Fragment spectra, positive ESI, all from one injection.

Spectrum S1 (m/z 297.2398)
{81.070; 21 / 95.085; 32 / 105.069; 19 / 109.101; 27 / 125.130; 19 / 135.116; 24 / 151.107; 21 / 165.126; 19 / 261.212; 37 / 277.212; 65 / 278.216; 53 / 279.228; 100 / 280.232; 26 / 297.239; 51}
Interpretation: Ion formula probably C18H33O3+. It comes off at 7.9 min.

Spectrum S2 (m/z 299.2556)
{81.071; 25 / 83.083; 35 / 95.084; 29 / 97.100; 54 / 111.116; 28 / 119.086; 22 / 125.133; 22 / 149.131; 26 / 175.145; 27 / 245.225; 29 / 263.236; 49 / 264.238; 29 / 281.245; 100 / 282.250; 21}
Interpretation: Composition C18H35O3+; not identified further. Estimated probability 1.00. It comes off at 7.7 min.
Annotated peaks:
- m/z 81.071 C6H9+
- m/z 95.084 C7H11+
- m/z 97.100 C7H13+
- m/z 111.116 C8H15+
- m/z 119.086 C9H11+
- m/z 149.131 C11H17+
- m/z 245.225 C18H29+
- m/z 263.236 C18H31O+
- m/z 281.245 C18H33O2+

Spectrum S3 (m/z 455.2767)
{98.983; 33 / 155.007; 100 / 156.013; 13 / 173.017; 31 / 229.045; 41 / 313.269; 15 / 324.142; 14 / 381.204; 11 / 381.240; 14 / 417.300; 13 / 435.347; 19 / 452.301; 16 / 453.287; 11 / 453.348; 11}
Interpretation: Ion formula probably C21H44O8P+. This scan alone may not settle the call. It comes off at 7.8 min.

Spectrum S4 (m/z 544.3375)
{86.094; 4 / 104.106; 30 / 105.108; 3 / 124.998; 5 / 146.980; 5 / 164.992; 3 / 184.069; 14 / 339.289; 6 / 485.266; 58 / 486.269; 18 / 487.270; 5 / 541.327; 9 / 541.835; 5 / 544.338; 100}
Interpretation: Composition C26H52NNaO7P+; not identified further. It comes off at 7.8 min.

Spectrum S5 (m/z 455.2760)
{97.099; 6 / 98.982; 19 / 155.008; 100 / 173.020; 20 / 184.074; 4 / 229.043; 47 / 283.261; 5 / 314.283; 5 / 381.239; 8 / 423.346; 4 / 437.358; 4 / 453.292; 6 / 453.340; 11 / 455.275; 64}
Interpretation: Tentatively the lipid LPG O-15:1 (C21H43O8P, [M+H]+). Estimated probability 0.61. It comes off at 7.8 min.
Annotated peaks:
- m/z 97.099 C7H13+
- m/z 98.982 H4O4P+
- m/z 155.008 C3H8O5P+
- m/z 173.020 C3H10O6P+
- m/z 229.043 C6H14O7P+
- m/z 283.261 C18H35O2+
- m/z 381.239 C18H38O6P+
- m/z 455.275 C21H44O8P+ precursor

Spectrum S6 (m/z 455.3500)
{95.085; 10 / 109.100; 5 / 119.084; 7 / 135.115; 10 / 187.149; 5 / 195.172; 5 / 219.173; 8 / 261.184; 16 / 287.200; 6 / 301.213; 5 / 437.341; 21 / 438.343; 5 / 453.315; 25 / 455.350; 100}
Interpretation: Likely formula C30H46O3 ([M+H]+, ion C30H47O3+). Estimated probability 0.77. It comes off at 8.0 min.
Annotated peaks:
- m/z 95.085 C7H11+
- m/z 109.100 C8H13+
- m/z 119.084 C9H11+
- m/z 135.115 C10H15+
- m/z 195.172 C13H23O+
- m/z 219.173 C15H23O+
- m/z 261.184 C17H25O2+
- m/z 287.200 C19H27O2+
- m/z 301.213 C20H29O2+
- m/z 437.341 C30H45O2+
- m/z 455.350 C30H47O3+ precursor

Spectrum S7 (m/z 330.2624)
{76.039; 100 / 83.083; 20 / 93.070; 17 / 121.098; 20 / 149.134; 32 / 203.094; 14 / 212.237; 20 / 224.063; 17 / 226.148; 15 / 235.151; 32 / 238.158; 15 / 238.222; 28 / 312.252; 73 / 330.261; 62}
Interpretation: [M+H]+ of C18H35NO4; a weak lead is 3-hydroxyhexadecanoyl glycine, CCCCCCCCCCCCCC(O)CC(=O)NCC(=O)O or something close to it. It comes off at 7.9 min.

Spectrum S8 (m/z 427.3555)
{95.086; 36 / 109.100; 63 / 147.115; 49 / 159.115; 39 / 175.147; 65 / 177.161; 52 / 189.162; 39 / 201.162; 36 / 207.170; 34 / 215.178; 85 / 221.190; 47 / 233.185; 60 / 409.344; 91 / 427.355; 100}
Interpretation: Ion formula probably C29H47O2+. Estimated probability 0.89. It comes off at 8.0 min.
Annotated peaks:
- m/z 95.086 C7H11+
- m/z 109.100 C8H13+
- m/z 147.115 C11H15+
- m/z 159.115 C12H15+
- m/z 175.147 C13H19+
- m/z 177.161 C13H21+
- m/z 189.162 C14H21+
- m/z 201.162 C15H21+
- m/z 215.178 C16H23+
- m/z 221.190 C15H25O+
- m/z 409.344 C29H45O+
- m/z 427.355 C29H47O2+ precursor

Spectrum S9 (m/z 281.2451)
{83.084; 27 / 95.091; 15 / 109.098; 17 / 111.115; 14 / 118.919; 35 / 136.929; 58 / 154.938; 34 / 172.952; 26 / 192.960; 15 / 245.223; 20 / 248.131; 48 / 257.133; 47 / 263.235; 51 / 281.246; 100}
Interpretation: Composition C18H33O2+; not identified further. This scan alone may not settle the call. Much of the strong signal is not assigned to this ion. It comes off at 7.7 min.

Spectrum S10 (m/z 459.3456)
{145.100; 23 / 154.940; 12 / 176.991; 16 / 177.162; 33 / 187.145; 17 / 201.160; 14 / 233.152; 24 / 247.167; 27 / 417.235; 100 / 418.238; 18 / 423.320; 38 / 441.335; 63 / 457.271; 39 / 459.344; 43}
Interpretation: Likely formula C29H46O4 ([M+H]+, ion C29H47O4+). Estimated probability 0.78. It comes off at 7.7 min.
Annotated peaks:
- m/z 145.100 C11H13+
- m/z 177.162 C13H21+
- m/z 187.145 C14H19+
- m/z 201.160 C15H21+
- m/z 233.152 C15H21O2+
- m/z 247.167 C16H23O2+
- m/z 423.320 C29H43O2+
- m/z 441.335 C29H45O3+
- m/z 459.344 C29H47O4+ precursor

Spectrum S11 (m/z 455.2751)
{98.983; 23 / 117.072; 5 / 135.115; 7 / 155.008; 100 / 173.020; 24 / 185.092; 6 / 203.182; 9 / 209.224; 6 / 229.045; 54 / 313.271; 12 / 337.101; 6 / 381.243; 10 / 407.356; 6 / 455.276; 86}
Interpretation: Tentatively the lipid LPG O-15:1 (C21H43O8P, [M+H]+). Estimated probability 0.62. It comes off at 7.8 min.
Annotated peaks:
- m/z 98.983 H4O4P+
- m/z 135.115 C10H15+
- m/z 155.008 C3H8O5P+
- m/z 185.092 C6H18O4P+
- m/z 209.224 C15H29+
- m/z 229.045 C6H14O7P+
- m/z 313.271 C19H37O3+
- m/z 455.276 C21H44O8P+ precursor

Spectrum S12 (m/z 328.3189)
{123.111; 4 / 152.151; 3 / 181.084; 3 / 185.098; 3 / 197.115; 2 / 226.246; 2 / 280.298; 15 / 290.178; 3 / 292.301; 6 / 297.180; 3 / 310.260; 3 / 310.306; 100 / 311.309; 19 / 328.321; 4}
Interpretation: Likely formula C20H41NO2 ([M+H]+, ion C20H42NO2+). Estimated probability 0.82. It comes off at 7.8 min.
Annotated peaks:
- m/z 280.298 C19H38N+
- m/z 310.306 C20H40NO+
- m/z 328.321 C20H42NO2+ precursor
Structure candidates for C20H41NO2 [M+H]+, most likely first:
- 0.15 N,N-Dimethylsphingosine, CCCCCCCCCCCCCC=CC(O)C(CO)N(C)C
- 0.85 other

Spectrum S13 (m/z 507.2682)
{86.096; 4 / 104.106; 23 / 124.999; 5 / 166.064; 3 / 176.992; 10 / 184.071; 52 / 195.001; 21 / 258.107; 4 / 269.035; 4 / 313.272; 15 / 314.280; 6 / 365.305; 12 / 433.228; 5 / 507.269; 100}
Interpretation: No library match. No confident formula. Fragments with one fitting formula: 104.106 C5H14NO+, 86.096 C5H12N+. It comes off at 8.0 min.

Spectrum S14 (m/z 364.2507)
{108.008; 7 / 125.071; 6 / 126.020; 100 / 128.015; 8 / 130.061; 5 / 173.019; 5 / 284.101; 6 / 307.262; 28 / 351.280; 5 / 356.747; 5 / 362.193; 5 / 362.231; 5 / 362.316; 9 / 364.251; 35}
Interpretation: [M+H]+ of C18H37NO4S; a weak lead is Tau-C16:0, CCCCCCCCCCCCCCCC(=O)NCCS(=O)(=O)O or something close to it. Likely class: Fatty Acyls. Estimated probability 0.68. It comes off at 8.0 min.
Annotated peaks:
- m/z 126.020 C2H8NO3S+
- m/z 128.015 C5H6NOS+
- m/z 364.251 C18H38NO4S+ precursor
Structure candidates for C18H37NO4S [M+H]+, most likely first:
- 0.43 Tau-C16:0, CCCCCCCCCCCCCCCC(=O)NCCS(=O)(=O)O
- 0.57 other

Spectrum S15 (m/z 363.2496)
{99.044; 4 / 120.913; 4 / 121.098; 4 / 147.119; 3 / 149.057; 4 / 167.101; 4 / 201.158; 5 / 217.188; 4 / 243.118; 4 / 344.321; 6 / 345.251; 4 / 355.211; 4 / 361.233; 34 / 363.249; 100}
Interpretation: Ion formula probably C20H36NaO4+. This scan alone may not settle the call. It comes off at 7.8 min.

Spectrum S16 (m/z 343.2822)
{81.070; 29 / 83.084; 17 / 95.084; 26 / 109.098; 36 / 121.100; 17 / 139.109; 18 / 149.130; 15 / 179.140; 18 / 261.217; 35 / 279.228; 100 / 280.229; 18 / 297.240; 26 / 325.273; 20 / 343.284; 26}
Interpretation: Likely formula C20H38O4 ([M+H]+, ion C20H39O4+). Likely class: Fatty Acyls. Estimated probability 0.80. It comes off at 7.9 min.
Annotated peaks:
- m/z 81.070 C6H9+
- m/z 83.084 C6H11+
- m/z 95.084 C7H11+
- m/z 121.100 C9H13+
- m/z 139.109 C9H15O+
- m/z 149.130 C11H17+
- m/z 179.140 C12H19O+
- m/z 261.217 C18H29O+
- m/z 279.228 C18H31O2+
- m/z 297.240 C18H33O3+
- m/z 325.273 C20H37O3+
- m/z 343.284 C20H39O4+ precursor

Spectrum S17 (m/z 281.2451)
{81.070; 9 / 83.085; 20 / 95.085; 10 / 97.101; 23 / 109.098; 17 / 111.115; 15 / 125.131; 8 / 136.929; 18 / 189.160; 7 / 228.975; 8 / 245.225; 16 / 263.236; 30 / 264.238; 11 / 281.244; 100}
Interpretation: Likely formula C18H32O2 ([M+H]+, ion C18H33O2+). Likely class: Fatty Acyls. Estimated probability 0.79. It comes off at 7.7 min.
Annotated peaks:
- m/z 81.070 C6H9+
- m/z 83.085 C6H11+
- m/z 95.085 C7H11+
- m/z 97.101 C7H13+
- m/z 111.115 C8H15+
- m/z 125.131 C9H17+
- m/z 245.225 C18H29+
- m/z 263.236 C18H31O+
- m/z 281.244 C18H33O2+ precursor

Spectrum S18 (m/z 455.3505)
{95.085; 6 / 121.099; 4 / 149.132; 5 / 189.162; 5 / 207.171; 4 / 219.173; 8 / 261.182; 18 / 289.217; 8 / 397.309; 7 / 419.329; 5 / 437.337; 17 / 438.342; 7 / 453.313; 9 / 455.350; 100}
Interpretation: Likely formula C30H46O3 ([M+H]+, ion C30H47O3+). Estimated probability 0.78. It comes off at 8.0 min.
Annotated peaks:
- m/z 95.085 C7H11+
- m/z 121.099 C9H13+
- m/z 149.132 C11H17+
- m/z 189.162 C14H21+
- m/z 207.171 C14H23O+
- m/z 219.173 C15H23O+
- m/z 261.182 C17H25O2+
- m/z 397.309 C27H41O2+
- m/z 419.329 C30H43O+
- m/z 437.337 C30H45O2+
- m/z 455.350 C30H47O3+ precursor

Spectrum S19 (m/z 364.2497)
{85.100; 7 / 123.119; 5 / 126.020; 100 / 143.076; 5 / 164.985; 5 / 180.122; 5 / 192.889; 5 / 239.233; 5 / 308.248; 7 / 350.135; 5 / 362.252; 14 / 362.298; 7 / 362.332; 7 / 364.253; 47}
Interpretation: [M+H]+ of C18H37NO4S; probably Tau-C16:0, CCCCCCCCCCCCCCCC(=O)NCCS(=O)(=O)O or a near isomer. Estimated probability 0.75. It comes off at 8.0 min.
Annotated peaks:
- m/z 85.100 C6H13+
- m/z 126.020 C2H8NO3S+
- m/z 180.122 C7H18NO4+
- m/z 239.233 C16H31O+
Structure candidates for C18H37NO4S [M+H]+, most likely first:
- 0.32 Tau-C16:0, CCCCCCCCCCCCCCCC(=O)NCCS(=O)(=O)O
- 0.68 other

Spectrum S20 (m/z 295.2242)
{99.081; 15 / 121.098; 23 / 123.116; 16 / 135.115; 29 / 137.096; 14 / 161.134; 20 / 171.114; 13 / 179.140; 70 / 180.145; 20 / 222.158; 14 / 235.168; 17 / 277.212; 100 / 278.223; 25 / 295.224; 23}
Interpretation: Tentatively the lipid FA 18:3;O (C18H30O3, [M+H]+). Estimated probability 0.58. It comes off at 7.8 min.
Annotated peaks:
- m/z 123.116 C9H15+
- m/z 135.115 C10H15+
- m/z 137.096 C9H13O+
- m/z 179.140 C12H19O+
- m/z 235.168 C15H23O2+
- m/z 277.212 C18H29O2+
- m/z 295.224 C18H31O3+ precursor

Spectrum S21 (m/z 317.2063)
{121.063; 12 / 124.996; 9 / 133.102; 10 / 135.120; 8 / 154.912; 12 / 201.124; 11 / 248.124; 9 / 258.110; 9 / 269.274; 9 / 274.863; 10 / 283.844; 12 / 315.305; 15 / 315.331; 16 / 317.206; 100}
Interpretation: Ion formula probably C20H29O3+. This scan alone may not settle the call. It comes off at 7.8 min.

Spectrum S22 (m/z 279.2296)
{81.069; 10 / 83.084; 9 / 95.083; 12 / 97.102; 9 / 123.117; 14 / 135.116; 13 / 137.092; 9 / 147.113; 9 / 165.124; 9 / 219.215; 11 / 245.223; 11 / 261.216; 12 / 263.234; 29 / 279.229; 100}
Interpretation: Composition C18H31O2+; not identified further. It comes off at 7.9 min.

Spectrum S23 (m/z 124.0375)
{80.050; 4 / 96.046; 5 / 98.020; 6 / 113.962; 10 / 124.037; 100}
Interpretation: Composition C6H6NO2+; not identified further. This scan alone may not settle the call. It comes off at 7.8 min.

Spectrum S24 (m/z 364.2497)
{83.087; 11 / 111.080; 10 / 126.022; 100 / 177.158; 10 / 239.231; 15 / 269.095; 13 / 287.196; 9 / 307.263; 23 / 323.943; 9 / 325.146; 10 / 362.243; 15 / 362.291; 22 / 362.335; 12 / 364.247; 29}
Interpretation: [M+H]+ of C18H37NO4S; probably Tau-C16:0, CCCCCCCCCCCCCCCC(=O)NCCS(=O)(=O)O or a near isomer. It comes off at 8.1 min.

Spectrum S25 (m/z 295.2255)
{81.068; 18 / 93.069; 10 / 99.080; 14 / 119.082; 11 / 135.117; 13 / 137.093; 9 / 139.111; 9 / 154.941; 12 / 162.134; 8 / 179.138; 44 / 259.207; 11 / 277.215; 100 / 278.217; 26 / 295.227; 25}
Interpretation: Likely formula C18H30O3 ([M+H]+, ion C18H31O3+). Estimated probability 0.90. It comes off at 7.8 min.
Annotated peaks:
- m/z 81.068 C6H9+
- m/z 93.069 C7H9+
- m/z 99.080 C6H11O+
- m/z 135.117 C10H15+
- m/z 139.111 C9H15O+
- m/z 277.215 C18H29O2+
- m/z 295.227 C18H31O3+ precursor

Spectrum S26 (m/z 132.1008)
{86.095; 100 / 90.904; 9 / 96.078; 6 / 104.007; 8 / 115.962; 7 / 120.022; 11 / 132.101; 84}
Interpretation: [M+H]+ of C6H13NO2; a weak lead is Leucine, CC(C)CC(N)C(=O)O or something close to it. Likely class: Carboxylic acids and derivatives. Estimated probability 0.51. It comes off at 7.8 min.
Annotated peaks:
- m/z 86.095 C5H12N+
- m/z 96.078 C6H10N+
- m/z 132.101 C6H14NO2+ precursor
Structure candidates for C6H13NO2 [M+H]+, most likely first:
- 0.51 Leucine, CC(C)CC(N)C(=O)O
- 0.07 Isoleucine, CCC(C)C(N)C(=O)O
- 0.42 other

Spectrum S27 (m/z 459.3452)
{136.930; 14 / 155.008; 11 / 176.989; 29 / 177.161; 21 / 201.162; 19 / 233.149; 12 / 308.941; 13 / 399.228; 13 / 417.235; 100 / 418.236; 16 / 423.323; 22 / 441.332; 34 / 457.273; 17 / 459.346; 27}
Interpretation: Likely formula C29H46O4 ([M+H]+, ion C29H47O4+). Much of the strong signal is not assigned to this ion. It comes off at 7.8 min.

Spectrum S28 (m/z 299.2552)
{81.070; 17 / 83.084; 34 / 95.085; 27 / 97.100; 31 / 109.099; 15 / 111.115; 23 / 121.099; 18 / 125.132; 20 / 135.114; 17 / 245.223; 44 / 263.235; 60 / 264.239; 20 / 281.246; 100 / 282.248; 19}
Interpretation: Composition C18H35O3+; not identified further. Estimated probability 1.00. It comes off at 7.7 min.
Annotated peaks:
- m/z 81.070 C6H9+
- m/z 83.084 C6H11+
- m/z 95.085 C7H11+
- m/z 97.100 C7H13+
- m/z 109.099 C8H13+
- m/z 111.115 C8H15+
- m/z 121.099 C9H13+
- m/z 125.132 C9H17+
- m/z 245.223 C18H29+
- m/z 263.235 C18H31O+
- m/z 281.246 C18H33O2+

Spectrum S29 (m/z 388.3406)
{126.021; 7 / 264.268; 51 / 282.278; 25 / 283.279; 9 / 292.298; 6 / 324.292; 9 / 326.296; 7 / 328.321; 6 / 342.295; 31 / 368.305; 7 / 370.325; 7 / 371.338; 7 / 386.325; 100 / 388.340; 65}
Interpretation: Ion formula probably C22H46NO4+. It comes off at 7.9 min.

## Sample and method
Organism: Mus musculus
MS platform: maXis
Preparation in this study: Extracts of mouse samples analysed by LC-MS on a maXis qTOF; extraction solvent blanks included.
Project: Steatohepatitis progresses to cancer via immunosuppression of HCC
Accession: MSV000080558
